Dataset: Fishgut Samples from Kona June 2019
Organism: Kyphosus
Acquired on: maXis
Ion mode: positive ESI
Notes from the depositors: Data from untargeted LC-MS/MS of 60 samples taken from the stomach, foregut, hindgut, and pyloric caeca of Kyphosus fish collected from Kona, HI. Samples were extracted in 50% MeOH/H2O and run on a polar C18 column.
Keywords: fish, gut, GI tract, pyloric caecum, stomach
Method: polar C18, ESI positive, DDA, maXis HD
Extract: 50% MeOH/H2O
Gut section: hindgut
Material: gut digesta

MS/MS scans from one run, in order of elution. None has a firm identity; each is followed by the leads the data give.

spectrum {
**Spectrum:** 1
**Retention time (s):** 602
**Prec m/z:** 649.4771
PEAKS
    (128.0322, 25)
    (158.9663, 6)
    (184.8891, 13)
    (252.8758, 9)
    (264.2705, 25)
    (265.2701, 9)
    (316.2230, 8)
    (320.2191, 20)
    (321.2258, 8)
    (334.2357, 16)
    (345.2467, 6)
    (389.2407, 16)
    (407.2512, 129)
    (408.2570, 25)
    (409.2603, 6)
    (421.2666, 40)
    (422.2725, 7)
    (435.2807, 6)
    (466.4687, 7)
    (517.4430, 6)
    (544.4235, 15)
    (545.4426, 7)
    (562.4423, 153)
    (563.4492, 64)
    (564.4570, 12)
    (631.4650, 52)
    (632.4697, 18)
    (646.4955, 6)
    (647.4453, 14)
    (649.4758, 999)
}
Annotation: Likely formula C35H66N2O7 ([M+Na]+, ion C35H66N2NaO7+). Class: Carboxylic acids and derivatives.
Assigned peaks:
- 128.0322: C3H7NNaO3+
- 320.2191: C17H31NNaO3+
- 334.2357: C18H33NNaO3+
- 389.2407: C20H34N2NaO4+
- 407.2512: C20H36N2NaO5+
- 421.2666: C21H38N2NaO5+
- 545.4426: C31H61O7+
- 631.4650: C35H64N2NaO6+
- 649.4758: C35H66N2NaO7+ precursor
Candidates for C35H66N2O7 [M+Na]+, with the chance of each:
- CCCCCCCCCCCCCCC(=O)OC(CCCCCCC)CCCCCCC(=O)NCC(=O)NC(CO)C(=O)O 9%
- CC(C)CCCCCCCCCCCC(=O)OC(CCCCCCCCCC(C)C)CC(=O)NCC(=O)NC(CO)C(=O)O (in silico) 7%
- NAGlySer 14:0/16:0, CCCCCCCCCCCCCC(=O)OC(CCCCCCCC)CCCCCCC(=O)NCC(=O)NC(CO)C(=O)O 7%
- CC(C)CCCCCCCCCCC(=O)OC(CCCCCCCCCCC(C)C)CC(=O)NCC(=O)NC(CO)C(=O)O (in silico) 5%
- other 72%

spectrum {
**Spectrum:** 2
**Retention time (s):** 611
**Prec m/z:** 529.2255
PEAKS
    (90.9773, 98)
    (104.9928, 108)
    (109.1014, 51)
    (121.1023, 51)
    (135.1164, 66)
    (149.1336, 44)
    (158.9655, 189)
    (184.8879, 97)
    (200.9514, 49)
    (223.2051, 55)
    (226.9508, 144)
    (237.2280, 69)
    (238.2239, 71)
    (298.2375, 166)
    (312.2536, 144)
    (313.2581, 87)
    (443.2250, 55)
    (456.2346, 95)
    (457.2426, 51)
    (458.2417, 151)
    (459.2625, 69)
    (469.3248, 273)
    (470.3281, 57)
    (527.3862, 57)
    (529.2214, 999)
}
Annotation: Mass differences fit C3H2O3 to 443.2250. By mass alone: 135.1164 C10H15+, 109.1014 C8H13+.

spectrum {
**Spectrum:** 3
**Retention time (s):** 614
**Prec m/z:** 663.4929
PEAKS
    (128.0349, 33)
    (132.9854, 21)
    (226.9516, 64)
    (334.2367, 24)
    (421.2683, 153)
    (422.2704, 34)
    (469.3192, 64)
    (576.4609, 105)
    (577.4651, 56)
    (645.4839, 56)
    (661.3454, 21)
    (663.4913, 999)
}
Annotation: Tentatively Topostin D (D640), CCCCCCCCCCCCCC(CC(=O)NCC(=O)NC(CO)C(=O)O)OC(=O)CCCCCCCCCCCC(C)C or a related isomer (C36H68N2O7, [M+Na]+). Class: Carboxylic acids and derivatives.
Assigned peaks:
- 128.0349: C5H6NO3+
- 334.2367: C20H32NO3+
- 421.2683: C21H38N2NaO5+
- 645.4839: C36H66N2NaO6+
- 663.4913: C36H68N2NaO7+ precursor
Candidates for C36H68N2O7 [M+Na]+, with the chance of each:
- CC(C)CCCCCCCCCCCC(=O)OC(CCCCCCCCCCC(C)C)CC(=O)NCC(=O)NC(CO)C(=O)O 30%
- Topostin D (D640), CCCCCCCCCCCCCC(CC(=O)NCC(=O)NC(CO)C(=O)O)OC(=O)CCCCCCCCCCCC(C)C 11%
- NAGlySer 15:0/16:0, CCCCCCCCCCCCCCC(=O)OC(CCCCCCCC)CCCCCCC(=O)NCC(=O)NC(CO)C(=O)O 4%
- CC(C)CCCCCCCCCCCC(CC(=O)NCC(=O)NC(CO)C(=O)O)OC(=O)CCCCCCCCCCC(C)C (in silico) 3%
- other 52%

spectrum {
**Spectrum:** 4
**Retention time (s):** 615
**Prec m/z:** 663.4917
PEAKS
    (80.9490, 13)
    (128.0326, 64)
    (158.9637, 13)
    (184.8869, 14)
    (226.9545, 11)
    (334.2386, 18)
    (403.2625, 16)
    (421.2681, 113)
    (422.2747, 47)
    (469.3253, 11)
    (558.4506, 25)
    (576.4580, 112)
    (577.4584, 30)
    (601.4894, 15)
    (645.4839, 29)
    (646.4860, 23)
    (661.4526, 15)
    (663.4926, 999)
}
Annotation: Tentatively Topostin D (D640), CCCCCCCCCCCCCC(CC(=O)NCC(=O)NC(CO)C(=O)O)OC(=O)CCCCCCCCCCCC(C)C or a related isomer (C36H68N2O7, [M+Na]+). Class: Carboxylic acids and derivatives.
Assigned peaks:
- 128.0326: C3H7NNaO3+
- 334.2386: C20H32NO3+
- 421.2681: C21H38N2NaO5+
- 469.3253: C23H46N2NaO6+
- 576.4580: C33H63NNaO5+
- 645.4839: C36H66N2NaO6+
- 663.4926: C36H68N2NaO7+ precursor
Candidates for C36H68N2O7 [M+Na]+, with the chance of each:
- CC(C)CCCCCCCCCCCC(=O)OC(CCCCCCCCCCC(C)C)CC(=O)NCC(=O)NC(CO)C(=O)O 30%
- Topostin D (D640), CCCCCCCCCCCCCC(CC(=O)NCC(=O)NC(CO)C(=O)O)OC(=O)CCCCCCCCCCCC(C)C 11%
- NAGlySer 15:0/16:0, CCCCCCCCCCCCCCC(=O)OC(CCCCCCCC)CCCCCCC(=O)NCC(=O)NC(CO)C(=O)O 4%
- CC(C)CCCCCCCCCCCC(CC(=O)NCC(=O)NC(CO)C(=O)O)OC(=O)CCCCCCCCCCC(C)C (in silico) 3%
- other 52%

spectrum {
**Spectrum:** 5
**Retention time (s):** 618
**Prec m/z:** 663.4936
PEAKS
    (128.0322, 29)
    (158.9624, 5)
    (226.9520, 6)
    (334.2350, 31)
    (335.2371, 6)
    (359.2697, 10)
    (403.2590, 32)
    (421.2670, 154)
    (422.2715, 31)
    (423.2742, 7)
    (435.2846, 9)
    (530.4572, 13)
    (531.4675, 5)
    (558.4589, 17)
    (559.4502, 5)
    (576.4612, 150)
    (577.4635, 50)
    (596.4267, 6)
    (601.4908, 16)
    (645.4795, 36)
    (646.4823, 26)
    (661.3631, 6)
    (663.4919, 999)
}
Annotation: Tentatively Topostin D (D640), CCCCCCCCCCCCCC(CC(=O)NCC(=O)NC(CO)C(=O)O)OC(=O)CCCCCCCCCCCC(C)C or a related isomer (C36H68N2O7, [M+Na]+). Class: Carboxylic acids and derivatives.
Assigned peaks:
- 128.0322: C3H7NNaO3+
- 334.2350: C18H33NNaO3+
- 359.2697: C22H35N2O2+
- 421.2670: C21H38N2NaO5+
- 435.2846: C22H40N2NaO5+
- 530.4572: C34H60NO3+
- 601.4908: C35H66N2NaO4+
- 645.4795: C36H66N2NaO6+
- 663.4919: C36H68N2NaO7+ precursor
Candidates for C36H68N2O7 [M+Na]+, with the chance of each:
- CC(C)CCCCCCCCCCCC(=O)OC(CCCCCCCCCCC(C)C)CC(=O)NCC(=O)NC(CO)C(=O)O 30%
- Topostin D (D640), CCCCCCCCCCCCCC(CC(=O)NCC(=O)NC(CO)C(=O)O)OC(=O)CCCCCCCCCCCC(C)C 11%
- NAGlySer 15:0/16:0, CCCCCCCCCCCCCCC(=O)OC(CCCCCCCC)CCCCCCC(=O)NCC(=O)NC(CO)C(=O)O 4%
- CC(C)CCCCCCCCCCCC(CC(=O)NCC(=O)NC(CO)C(=O)O)OC(=O)CCCCCCCCCCC(C)C (in silico) 3%
- other 52%

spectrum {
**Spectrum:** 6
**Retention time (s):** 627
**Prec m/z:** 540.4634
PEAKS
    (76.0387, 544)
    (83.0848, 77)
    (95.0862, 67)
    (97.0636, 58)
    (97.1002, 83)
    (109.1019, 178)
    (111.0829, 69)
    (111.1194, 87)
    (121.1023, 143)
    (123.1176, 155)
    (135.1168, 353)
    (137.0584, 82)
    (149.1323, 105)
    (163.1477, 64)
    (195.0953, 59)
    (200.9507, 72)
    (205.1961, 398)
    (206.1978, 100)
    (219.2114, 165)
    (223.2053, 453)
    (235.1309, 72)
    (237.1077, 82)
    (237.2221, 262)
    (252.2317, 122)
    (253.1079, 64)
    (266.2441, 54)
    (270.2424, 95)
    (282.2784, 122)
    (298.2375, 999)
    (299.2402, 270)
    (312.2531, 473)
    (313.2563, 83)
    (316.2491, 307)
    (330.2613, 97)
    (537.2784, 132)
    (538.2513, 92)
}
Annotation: Tentatively CC(C)CCCCCCCCCCCC(=O)OC(CCCCCCCCCC(C)C)CC(=O)NCC(=O)O or a related isomer (C32H61NO5, [M+H]+). Class: Carboxylic acids and derivatives.
Assigned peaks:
- 76.0387: C2H6NO2+
- 83.0848: C6H11+
- 95.0862: C7H11+
- 109.1019: C8H13+
- 123.1176: C9H15+
- 135.1168: C10H15+
- 149.1323: C11H17+
- 163.1477: C12H19+
- 205.1961: C15H25+
- 219.2114: C16H27+
- 223.2053: C15H27O+
- 237.2221: C16H29O+
- 252.2317: C16H30NO+
- 270.2424: C16H32NO2+
- 282.2784: C18H36NO+
- 298.2375: C17H32NO3+
- 312.2531: C18H34NO3+
- 316.2491: C17H34NO4+
Candidates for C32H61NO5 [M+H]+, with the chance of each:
- CC(C)CCCCCCCCCCCC(=O)OC(CCCCCCCCCC(C)C)CC(=O)NCC(=O)O 36%
- 2-(8-pentadecanoyloxypentadecanoylamino)acetic acid, CCCCCCCCCCCCCCC(=O)OC(CCCCCCC)CCCCCCC(=O)NCC(=O)O 6%
- CC(C)CCCCCCCCCCC(=O)OC(CCCCCCCCCCC(C)C)CC(=O)NCC(=O)O 4%
- other 54%

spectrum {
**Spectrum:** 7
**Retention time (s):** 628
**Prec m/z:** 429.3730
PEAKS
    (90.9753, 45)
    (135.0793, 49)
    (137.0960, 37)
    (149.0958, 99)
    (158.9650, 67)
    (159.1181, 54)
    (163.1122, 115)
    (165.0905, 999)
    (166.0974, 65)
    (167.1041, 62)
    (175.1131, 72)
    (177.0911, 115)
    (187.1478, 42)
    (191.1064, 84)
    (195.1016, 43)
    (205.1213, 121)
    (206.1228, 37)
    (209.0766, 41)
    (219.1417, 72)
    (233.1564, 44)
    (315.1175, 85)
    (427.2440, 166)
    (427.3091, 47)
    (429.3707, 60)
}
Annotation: Composition C29H49O2+; not identified further. Class: Prenol lipids. A better scan would help confirm this.
Assigned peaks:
- 149.0958: C10H13O+
- 163.1122: C11H15O+
- 165.0905: C10H13O2+
- 177.0911: C11H13O2+
- 187.1478: C14H19+
- 191.1064: C12H15O2+
- 429.3707: C29H49O2+ precursor
Candidates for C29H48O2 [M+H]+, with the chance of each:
- C=C(C)CCCC(C)CCCC(C)CCCC1(C)CCc2c(C)c(O)c(C)c(C)c2O1 30%
- C=C(C)C(CCC(C)CCCC(C)C)CCC1(C)CCc2c(C)c(O)c(C)c(C)c2O1 3%
- other 67%

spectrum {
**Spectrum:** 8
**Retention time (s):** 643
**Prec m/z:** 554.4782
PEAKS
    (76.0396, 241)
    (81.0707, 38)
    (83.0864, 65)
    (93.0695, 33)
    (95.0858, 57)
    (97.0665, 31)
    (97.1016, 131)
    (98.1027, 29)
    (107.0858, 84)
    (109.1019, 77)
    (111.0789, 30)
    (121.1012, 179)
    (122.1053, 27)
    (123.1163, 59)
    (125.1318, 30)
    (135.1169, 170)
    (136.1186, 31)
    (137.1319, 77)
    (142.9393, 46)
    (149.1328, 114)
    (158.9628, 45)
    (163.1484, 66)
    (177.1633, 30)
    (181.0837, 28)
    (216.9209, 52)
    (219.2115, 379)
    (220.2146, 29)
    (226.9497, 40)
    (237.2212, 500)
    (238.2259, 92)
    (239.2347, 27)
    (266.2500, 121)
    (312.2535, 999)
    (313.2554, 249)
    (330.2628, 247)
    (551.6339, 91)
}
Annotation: Tentatively CC(C)CCCCCCCCCCCC(=O)OC(CCCCCCCCCCC(C)C)CC(=O)NCC(=O)O or a related isomer (C33H63NO5, [M+H]+). Class: Carboxylic acids and derivatives.
Assigned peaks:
- 76.0396: C2H6NO2+
- 83.0864: C6H11+
- 95.0858: C7H11+
- 97.1016: C7H13+
- 107.0858: C8H11+
- 109.1019: C8H13+
- 121.1012: C9H13+
- 123.1163: C9H15+
- 135.1169: C10H15+
- 137.1319: C10H17+
- 149.1328: C11H17+
- 163.1484: C12H19+
- 219.2115: C16H27+
- 237.2212: C16H29O+
- 312.2535: C18H34NO3+
Candidates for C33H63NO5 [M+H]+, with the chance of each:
- CC(C)CCCCCCCCCCCC(=O)OC(CCCCCCCCCCC(C)C)CC(=O)NCC(=O)O 11%
- Topostin B-553, CCCCCCCCCCCCCC(CC(=O)NCC(=O)O)OC(=O)CCCCCCCCCCCC(C)C 8%
- other 81%
